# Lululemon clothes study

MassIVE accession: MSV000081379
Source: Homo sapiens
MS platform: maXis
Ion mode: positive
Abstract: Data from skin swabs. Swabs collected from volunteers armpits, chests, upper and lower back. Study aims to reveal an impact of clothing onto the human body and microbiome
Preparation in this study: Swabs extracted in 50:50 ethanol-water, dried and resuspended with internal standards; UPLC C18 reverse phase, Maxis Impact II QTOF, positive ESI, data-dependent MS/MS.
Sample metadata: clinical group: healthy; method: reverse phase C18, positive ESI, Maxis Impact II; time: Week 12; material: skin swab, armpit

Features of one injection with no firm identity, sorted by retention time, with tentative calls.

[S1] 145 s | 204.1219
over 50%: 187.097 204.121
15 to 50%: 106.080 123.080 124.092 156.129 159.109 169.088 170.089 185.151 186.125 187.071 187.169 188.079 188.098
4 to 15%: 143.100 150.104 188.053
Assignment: Ion formula probably C9H18NO4+. A better scan would help confirm this. Much of the strong signal is not assigned to this ion.

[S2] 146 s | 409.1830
over 50%: 409.182 [C19H30NaO8+ (precursor)]
15 to 50%: 209.077 [C9H14NaO4+] 278.168
4 to 15%: 109.029 [C6H5O2+] 127.039 [C6H7O3+] 167.071 [C9H11O3+] 216.135 226.117 227.090 231.055 255.075 260.126 261.077 268.084 301.043 353.155 [C16H26NaO7+ (C3H4O lost)] 392.178 407.179
Assignment: Ion formula probably C19H30NaO8+. This ion alone may not settle the call. Estimated probability 0.79.

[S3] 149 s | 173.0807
over 50%: 127.074 [C7H11O2+ (CH2O2 lost)] 155.070 [C8H11O3+ (H2O lost)]
15 to 50%: 85.063 173.081 [C8H13O4+ (precursor)]
4 to 15%: 81.071 [C6H9+ (C2H4O4 lost)] 97.059 103.076 [C5H11O2+ (C3H2O2 lost)] 109.065 [C7H9O+ (CH2O2 + H2O lost)] 113.078 126.101 128.077 155.103 155.128 156.070
up to 4%: 109.102 119.092 156.136 157.156
Assignment: Ion C8H13O4+, likely [M+H]+ of C8H12O4; structure open. A better scan would help confirm this. Estimated probability 0.87.

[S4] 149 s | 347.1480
over 50%: 167.071 [C9H11O3+] 173.082 [C8H13O4+] 175.073 211.075 [C14H11O2+] 329.139 [C19H21O5+ (H2O lost)] 347.150 [C19H23O6+ (precursor)]
15 to 50%: 132.090 155.049 [C11H7O+] 168.059 212.083 225.088 233.127 234.068 253.028 253.092 275.105 [C19H15O2+ (H8O4 lost)] 311.131 [C19H19O4+ (2 H2O lost)] 311.159
Assignment: Ion formula probably C19H23O6+. Estimated probability 0.53.

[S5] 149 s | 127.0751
over 50%: 127.076 [C7H11O2+ (precursor)]
15 to 50%: 85.042 85.064 [C5H9O+ (C2H2O lost)] 101.060 [C5H9O2+ (C2H2 lost)] 109.064 [C7H9O+ (H2O lost)]
4 to 15%: 81.066 86.068 99.066 110.067
Assignment: Ion C7H11O2+, likely [M+H]+ of C7H10O2; structure open. Estimated probability 0.72.
Structure candidates for C7H10O2 [M+H]+, most likely first: 5-methylhex-4-ene-2,3-dione, CC(=O)C(=O)C=C(C)C (13%) | 3-methylhex-3-ene-2,5-dione, CC(=O)C=C(C)C(C)=O (4%) | other (83%)

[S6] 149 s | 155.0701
over 50%: 85.063 [C5H9O+ (C3H2O2 lost)] 127.074 [C7H11O2+ (CO lost)]
15 to 50%: 86.066 111.045 [C6H7O2+ (C2H4O lost)] 127.109 128.079 155.070 [C8H11O3+ (precursor)]
4 to 15%: 96.076 97.068 109.050 136.061 138.061
Assignment: The ion is C8H11O3+. A better scan would help confirm this. Estimated probability 0.97.

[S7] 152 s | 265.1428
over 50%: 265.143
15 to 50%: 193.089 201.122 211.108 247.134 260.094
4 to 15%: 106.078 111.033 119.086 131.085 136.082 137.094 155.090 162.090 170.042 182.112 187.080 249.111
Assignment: Ion formula probably C15H21O4+.

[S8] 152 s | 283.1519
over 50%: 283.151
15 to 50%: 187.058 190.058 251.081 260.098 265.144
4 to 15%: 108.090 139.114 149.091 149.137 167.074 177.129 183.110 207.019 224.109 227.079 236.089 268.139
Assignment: Ion formula probably C15H23O5+. A better scan would help confirm this. Much of the strong signal is not assigned to this ion.

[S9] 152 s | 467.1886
over 50%: 467.189 [C21H32NaO10+ (precursor)]
4 to 15%: 139.053 165.073 169.049 169.970 184.106 201.054 205.084 211.120 [C8H19O6+] 235.081 267.123 279.099 [C18H15O3+] 283.148 305.092 346.154 352.216 376.167 389.175
Assignment: Ion formula probably C21H32NaO10+. This ion alone may not settle the call. Estimated probability 0.87.

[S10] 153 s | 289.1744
over 50%: 271.168 [C13H23N2O4+ (H2O lost)]
15 to 50%: 125.095 [C8H13O+] 129.064 130.051 [C5H8NO3+] 142.126 147.077 [C5H11N2O3+] 245.093 272.168 289.174 [C13H25N2O5+ (precursor)]
4 to 15%: 97.118 102.076 126.097 171.075 [C7H11N2O3+] 173.052 235.129 [C9H19N2O5+ (C4H6 lost)] 242.186 254.106 269.135
Assignment: Ion formula probably C13H25N2O5+. A better scan would help confirm this. Estimated probability 0.82.
Structure candidates for C13H24N2O5 [M+H]+, most likely first: CCCCC(C)(O)CC(=O)NC(CCC(N)=O)C(=O)O (6%) | 5-amino-2-(3-hydroxyoctanoylamino)-5-oxopentanoic acid, CCCCCC(O)CC(=O)NC(CCC(N)=O)C(=O)O (in silico) (4%) | other (90%)

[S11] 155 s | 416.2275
over 50%: 202.108 [C9H16NO4+] 416.227 [C20H34NO8+ (precursor)]
15 to 50%: 123.121 129.106 173.965 193.067 [C14H9O+] 209.078 216.124 [C10H18NO4+] 222.169 [C10H24NO4+]
4 to 15%: 133.082 136.076 [C8H10NO+] 159.063 178.086 [C10H12NO2+] 216.102 [C13H14NO2+] 249.156 355.009 405.127 414.234
Assignment: Ion C20H34NO8+, likely [M+H]+ of C20H33NO8; structure open. A better scan would help confirm this. Estimated probability 0.92.
Structure candidates for C20H33NO8 [M+H]+, most likely first: COC(=O)CCC(=O)OCCN1C(C)(C)CC(OC(=O)CCC(=O)O)CC1(C)C (in silico) (16%) | other (84%)

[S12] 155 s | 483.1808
over 50%: 483.182 [C21H32NaO11+ (precursor)]
4 to 15%: 107.048 137.059 215.142 221.048 225.090 239.129 [C13H19O4+] 240.144 250.077 256.157 264.136 267.153 273.102 281.136 283.152 285.108 [C15H18NaO4+] 315.068 481.176
Assignment: Ion C21H32NaO11+, likely [M+Na]+ of C21H32O11; structure open. This ion alone may not settle the call. Estimated probability 0.79.

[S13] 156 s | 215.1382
over 50%: 154.122 [C9H16NO+ (CH3NO2 lost)] 172.133 [C9H18NO2+ (HNCO lost)] 197.127 [C10H17N2O2+ (H2O lost)] 215.141 [C10H19N2O3+ (precursor)]
15 to 50%: 83.085 [C6H11+] 85.058 107.051 [C7H7O+] 109.103 [C8H13+] 127.080 137.094 145.072 155.072 [C8H11O3+ (C2H8N2 lost)] 170.115 199.096
4 to 15%: 111.108 155.120 172.162 173.084
Assignment: Tentatively Dethiobiotin, CC1NC(=O)NC1CCCCCC(=O)O (C10H18N2O3, [M+H]+). Estimated probability 0.61.
Structure candidates for C10H18N2O3 [M+H]+, most likely first: Dethiobiotin, CC1NC(=O)NC1CCCCCC(=O)O (61%) | other (39%)

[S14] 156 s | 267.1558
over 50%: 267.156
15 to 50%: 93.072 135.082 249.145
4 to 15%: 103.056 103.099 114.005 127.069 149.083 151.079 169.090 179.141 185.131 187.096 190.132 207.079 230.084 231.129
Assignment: Ion formula probably C15H23O4+. A better scan would help confirm this.

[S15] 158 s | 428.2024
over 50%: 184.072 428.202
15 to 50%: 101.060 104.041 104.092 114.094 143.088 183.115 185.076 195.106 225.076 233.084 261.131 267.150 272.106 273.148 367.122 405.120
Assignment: Ion formula probably C17H35NO9P+. A better scan would help confirm this.
